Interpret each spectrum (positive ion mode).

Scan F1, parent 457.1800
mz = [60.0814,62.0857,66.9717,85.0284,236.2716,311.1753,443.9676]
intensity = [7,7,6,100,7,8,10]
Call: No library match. Ranked ion formulas (unconfirmed): C20H29N2O10+ (48% of fragment height). Small ions: 85.0284 C4H5O2+. Commonly read as 85.0284 (the acylcarnitine marker), though other structures fit. It comes off at 8.3 min.

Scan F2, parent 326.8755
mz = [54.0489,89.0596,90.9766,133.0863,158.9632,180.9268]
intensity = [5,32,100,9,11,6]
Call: Likely inorganic or metal-containing ion. (p = 0.80). It comes off at 11.7 min.

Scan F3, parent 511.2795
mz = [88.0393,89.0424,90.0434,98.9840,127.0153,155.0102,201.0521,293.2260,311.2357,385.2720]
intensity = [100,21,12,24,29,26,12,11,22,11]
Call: Ion C27H44O7P+, likely [M+H]+ of C27H43O7P; structure open. It comes off at 6.7 min.

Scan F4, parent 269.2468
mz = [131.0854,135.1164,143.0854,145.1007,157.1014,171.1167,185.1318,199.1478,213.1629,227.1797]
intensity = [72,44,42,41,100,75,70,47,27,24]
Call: Composition C17H33O2+; not identified further. It comes off at 7.3 min.

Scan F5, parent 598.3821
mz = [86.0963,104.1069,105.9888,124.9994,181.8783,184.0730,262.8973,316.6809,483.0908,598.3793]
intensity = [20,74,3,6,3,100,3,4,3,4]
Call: A weak lead: LPC 24:5, C32H56NO7P, [M+H]+. (p = 0.70). It comes off at 6.8 min.
Annotated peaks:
- 86.0963 C5H12N+
- 104.1069 C5H14NO+
- 124.9994 C2H6O4P+
- 184.0730 C5H15NO4P+
- 598.3793 C32H57NO7P+ (precursor)

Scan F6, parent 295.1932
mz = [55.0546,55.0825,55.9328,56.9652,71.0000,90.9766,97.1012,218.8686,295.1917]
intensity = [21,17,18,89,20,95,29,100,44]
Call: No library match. Formula: undetermined. Small ions: 97.1012 C7H13+, 55.0546 C4H7+. It comes off at 8.3 min.

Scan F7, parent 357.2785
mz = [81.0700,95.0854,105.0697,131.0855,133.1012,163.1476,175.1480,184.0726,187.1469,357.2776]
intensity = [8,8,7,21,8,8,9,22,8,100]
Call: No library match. Formula: undetermined. Small ions: 163.1476 C12H19+, 133.1012 C10H13+, 131.0855 C10H11+, 105.0697 C8H9+, 95.0854 C7H11+, 81.0700 C6H9+. It comes off at 8.2 min.

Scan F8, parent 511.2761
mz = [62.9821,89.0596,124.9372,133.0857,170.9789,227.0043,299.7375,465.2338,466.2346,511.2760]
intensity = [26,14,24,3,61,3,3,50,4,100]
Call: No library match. Formula: undetermined. Mass differences fit C2H6O to 465.2338. Small ions: 133.0857 C6H13O3+, 89.0596 C4H9O2+. Commonly read as 89.0596 (polyethylene glycol unit), though other structures fit. It comes off at 8.2 min.

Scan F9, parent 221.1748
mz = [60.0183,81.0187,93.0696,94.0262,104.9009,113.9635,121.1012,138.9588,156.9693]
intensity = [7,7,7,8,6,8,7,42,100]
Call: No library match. Formula: undetermined. It comes off at 8.3 min.

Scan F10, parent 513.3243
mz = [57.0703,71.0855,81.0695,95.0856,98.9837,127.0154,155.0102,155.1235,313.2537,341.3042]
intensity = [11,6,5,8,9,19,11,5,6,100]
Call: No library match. Formula: undetermined. Small ions: 95.0856 C7H11+, 81.0695 C6H9+, 71.0855 C5H11+, 57.0703 C4H9+. It comes off at 7.2 min.

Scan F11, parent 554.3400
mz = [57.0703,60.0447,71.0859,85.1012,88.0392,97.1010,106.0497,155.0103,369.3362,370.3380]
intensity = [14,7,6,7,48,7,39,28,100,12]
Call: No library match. Formula: undetermined. Small ions: 106.0497 C3H8NO3+, 97.1010 C7H13+, 88.0392 C3H6NO2+, 85.1012 C6H13+, 71.0859 C5H11+, 60.0447 C2H6NO+, 57.0703 C4H9+. It comes off at 7.4 min.

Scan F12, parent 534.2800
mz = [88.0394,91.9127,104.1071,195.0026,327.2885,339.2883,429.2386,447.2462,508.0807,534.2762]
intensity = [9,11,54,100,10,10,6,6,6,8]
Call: A weak lead: LPS 17:0, C23H46NO9P, [M+Na]+. Another ion of the same compound would help confirm this. (p = 0.54). It comes off at 6.4 min.
Annotated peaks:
- 88.0394 C3H6NO2+
- 104.1071 C5H14NO+
- 195.0026 C3H9NaO6P+
- 327.2885 C20H39O3+
- 339.2883 C21H39O3+
- 534.2762 C23H46NNaO9P+ (precursor)

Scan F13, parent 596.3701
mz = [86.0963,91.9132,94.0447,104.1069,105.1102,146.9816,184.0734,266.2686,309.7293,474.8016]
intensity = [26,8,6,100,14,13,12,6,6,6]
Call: Probably LPC 24:6, C32H54NO7P, as [M+H]+. This scan alone may not settle the call. (p = 0.79). It comes off at 6.5 min.
Annotated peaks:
- 86.0963 C5H12N+
- 104.1069 C5H14NO+
- 184.0734 C5H15NO4P+

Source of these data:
Source: Mus musculus
Acquired on: Q Exactive
Preparation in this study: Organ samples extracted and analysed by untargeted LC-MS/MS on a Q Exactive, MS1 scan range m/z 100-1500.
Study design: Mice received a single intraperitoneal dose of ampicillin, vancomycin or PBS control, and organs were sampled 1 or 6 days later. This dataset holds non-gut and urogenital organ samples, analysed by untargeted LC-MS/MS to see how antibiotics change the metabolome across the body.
Material: lung
Sex: female
Title: ABX 3D Mouse Plates 22-28
